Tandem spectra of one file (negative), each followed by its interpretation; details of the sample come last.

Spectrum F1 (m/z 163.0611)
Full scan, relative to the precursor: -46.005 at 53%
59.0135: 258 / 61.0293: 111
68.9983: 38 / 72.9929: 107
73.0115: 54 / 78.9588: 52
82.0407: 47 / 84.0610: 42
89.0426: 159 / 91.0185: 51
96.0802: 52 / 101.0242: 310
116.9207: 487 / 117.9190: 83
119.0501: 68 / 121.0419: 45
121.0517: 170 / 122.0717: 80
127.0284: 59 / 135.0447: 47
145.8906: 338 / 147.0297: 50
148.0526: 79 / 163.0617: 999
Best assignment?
The ion is C6H11O5-. Another ion of the same compound would help confirm this. Elutes at 3.3 min. Collision energy 40.

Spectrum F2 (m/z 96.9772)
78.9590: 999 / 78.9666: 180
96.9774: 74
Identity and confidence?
Likely inorganic or metal-containing ion. This scan alone may not settle the call. Confidence 0.78. The spectrum may be mixed. Elutes at 3.3 min. Collision energy 40.

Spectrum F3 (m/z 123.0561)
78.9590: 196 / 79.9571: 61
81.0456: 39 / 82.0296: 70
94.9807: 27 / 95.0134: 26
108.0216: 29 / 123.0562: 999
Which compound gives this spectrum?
C6H7N2O-; most likely C6H8N2O as [M-H]-. No structure assigned. Elutes at 3.3 min. Collision energy 40.

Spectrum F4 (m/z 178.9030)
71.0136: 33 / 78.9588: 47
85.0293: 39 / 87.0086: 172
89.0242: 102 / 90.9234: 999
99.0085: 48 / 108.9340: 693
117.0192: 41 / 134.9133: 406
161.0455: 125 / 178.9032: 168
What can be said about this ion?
Likely inorganic or metal-containing ion. Confidence 0.80. Elutes at 3.3 min. Collision energy 40.

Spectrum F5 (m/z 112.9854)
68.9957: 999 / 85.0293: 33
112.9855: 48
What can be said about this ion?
Tentatively Trifluoroacetic acid, O=C(O)C(F)(F)F or a related isomer (C2HF3O2, [M-H]-). Likely class: Carboxylic acids and derivatives. Confidence 0.52. Elutes at 3.3 min. Collision energy 40.
Structure candidates for C2HF3O2 [M-H]-, most likely first: Trifluoroacetic acid, O=C(O)C(F)(F)F 0.49 | something else 0.51

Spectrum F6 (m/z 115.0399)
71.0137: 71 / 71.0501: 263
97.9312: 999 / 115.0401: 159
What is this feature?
Assigned ions: 71.0501 C4H7O-, 71.0137 C3H3O2-. C5H7O3-; most likely C5H8O3 as [M-H]-. No structure assigned. The spectrum may be mixed. Elutes at 3.3 min. Collision energy 40.

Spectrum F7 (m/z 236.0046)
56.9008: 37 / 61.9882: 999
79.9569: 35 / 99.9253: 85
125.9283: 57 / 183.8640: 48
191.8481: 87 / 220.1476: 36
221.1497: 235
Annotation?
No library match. Candidate ion formulas, none certain: C6H6NO9-, score 0.27. Elutes at 3.3 min. Collision energy 40.

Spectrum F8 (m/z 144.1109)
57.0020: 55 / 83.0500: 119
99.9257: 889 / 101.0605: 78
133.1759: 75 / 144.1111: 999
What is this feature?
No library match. No confident formula. Elutes at 3.3 min. Collision energy 40.

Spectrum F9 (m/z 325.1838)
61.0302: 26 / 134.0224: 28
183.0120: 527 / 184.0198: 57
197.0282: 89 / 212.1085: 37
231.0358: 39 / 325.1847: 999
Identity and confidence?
Tentatively 4-dodecan-6-ylbenzenesulfonic acid, CCCCCCC(CCCCC)c1ccc(S(=O)(=O)O)cc1 or a related isomer (C18H30O3S, [M-H]-). Likely class: Benzene and substituted derivatives. Confidence 0.52. Elutes at 3.3 min. Collision energy 40.
Structure candidates for C18H30O3S [M-H]-, most likely first: 4-dodecan-3-ylbenzenesulfonic acid, CCCCCCCCCC(CC)c1ccc(S(=O)(=O)O)cc1 0.30 | 4-dodecan-2-ylbenzenesulfonic acid, CCCCCCCCCCC(C)c1ccc(S(=O)(=O)O)cc1 0.09 | 4-dodecan-6-ylbenzenesulfonic acid, CCCCCCC(CCCCC)c1ccc(S(=O)(=O)O)cc1 0.03 | 4-(4,6,8-trimethylnonan-3-yl)benzenesulfonic acid, CCC(c1ccc(S(=O)(=O)O)cc1)C(C)CC(C)CC(C)C 0.03 | something else 0.55

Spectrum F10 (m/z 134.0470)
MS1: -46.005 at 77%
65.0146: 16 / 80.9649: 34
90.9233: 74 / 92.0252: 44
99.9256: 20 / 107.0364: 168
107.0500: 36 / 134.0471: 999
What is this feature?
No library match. No confident formula. Neutral losses: HCN to 107.0364. By mass alone: 107.0364 C4H3N4-, 92.0252 C4H2N3-. Elutes at 3.3 min. Collision energy 40.

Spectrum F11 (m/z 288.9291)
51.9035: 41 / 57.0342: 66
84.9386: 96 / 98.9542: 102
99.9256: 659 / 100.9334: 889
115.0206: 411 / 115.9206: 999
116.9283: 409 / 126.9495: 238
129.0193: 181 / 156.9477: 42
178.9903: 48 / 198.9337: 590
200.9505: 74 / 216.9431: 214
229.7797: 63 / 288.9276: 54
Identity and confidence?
Likely inorganic or metal-containing ion. Confidence 0.80. Elutes at 3.3 min. Collision energy 40.

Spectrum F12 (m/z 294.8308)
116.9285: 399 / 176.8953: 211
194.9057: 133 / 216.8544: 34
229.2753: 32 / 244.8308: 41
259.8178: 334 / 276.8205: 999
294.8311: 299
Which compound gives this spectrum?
Likely inorganic or metal-containing ion. Confidence 0.80. Elutes at 3.3 min. Collision energy 40.

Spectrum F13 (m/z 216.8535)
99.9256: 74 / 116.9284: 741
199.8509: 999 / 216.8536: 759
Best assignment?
Likely inorganic or metal-containing ion. Confidence 0.80. Elutes at 3.4 min. Collision energy 40.

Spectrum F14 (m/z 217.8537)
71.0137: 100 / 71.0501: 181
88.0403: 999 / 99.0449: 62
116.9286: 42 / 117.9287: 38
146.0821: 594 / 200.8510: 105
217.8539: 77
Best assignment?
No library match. No confident formula. The spectrum may be mixed. Elutes at 3.3 min. Collision energy 40.

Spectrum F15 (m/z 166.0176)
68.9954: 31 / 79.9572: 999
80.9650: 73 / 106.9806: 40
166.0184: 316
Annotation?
[M-H]- of C4H9NO4S, probably N-Acetyltaurine, CC(=O)NCCS(=O)(=O)O. Likely class: Organic sulfonic acids and derivatives. Confidence 0.71. The spectrum may be mixed. Elutes at 3.4 min. Collision energy 40.
Structure candidates for C4H9NO4S [M-H]-, most likely first: N-Acetyltaurine, CC(=O)NCCS(=O)(=O)O 0.71 | something else 0.29

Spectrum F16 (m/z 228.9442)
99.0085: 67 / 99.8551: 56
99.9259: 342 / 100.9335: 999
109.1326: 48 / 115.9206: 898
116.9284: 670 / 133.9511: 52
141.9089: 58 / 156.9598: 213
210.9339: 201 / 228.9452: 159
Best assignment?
Likely inorganic or metal-containing ion. Confidence 0.80. Elutes at 3.3 min. Collision energy 40.

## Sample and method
MS platform: Thermo Q Exactive HF-X Orbitrap
This injection: run type: pooled QC; method: data-dependent MS/MS, negative mode; material: Brain; chromatography: HILIC; SeQuant ZIC- pHILIC (150 x 2.1mm,5um)
Data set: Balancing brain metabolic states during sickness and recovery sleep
